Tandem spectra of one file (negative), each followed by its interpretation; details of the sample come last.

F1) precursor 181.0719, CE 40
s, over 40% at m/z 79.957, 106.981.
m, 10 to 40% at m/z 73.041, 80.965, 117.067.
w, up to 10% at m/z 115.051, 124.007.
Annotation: Tentative composition C6H13O6-. The spectrum may be mixed. It comes off at 254 s.

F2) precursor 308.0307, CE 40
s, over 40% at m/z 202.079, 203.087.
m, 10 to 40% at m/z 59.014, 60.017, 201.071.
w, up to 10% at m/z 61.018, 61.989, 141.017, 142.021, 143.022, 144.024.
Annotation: Small ions: 59.014 C2H3O2-. Candidate ion formulas, none certain: C18H11ClNS-, score 0.30. It comes off at 250 s.

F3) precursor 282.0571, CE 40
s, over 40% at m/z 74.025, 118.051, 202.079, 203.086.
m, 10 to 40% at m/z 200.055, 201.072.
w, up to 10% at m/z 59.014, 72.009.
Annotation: Small ions: 74.025 C2H4NO2-. Commonly read as 74.025 (glycinate), though other structures fit. It comes off at 249 s.

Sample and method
Acquired on: Thermo Orbitrap Exploris 120
Run type: pooled QC
Sample metadata: material: Colon; chromatography: HILIC; Premier ZHILIC column (2.1 × 100 mm, 1.7 μm)
Study: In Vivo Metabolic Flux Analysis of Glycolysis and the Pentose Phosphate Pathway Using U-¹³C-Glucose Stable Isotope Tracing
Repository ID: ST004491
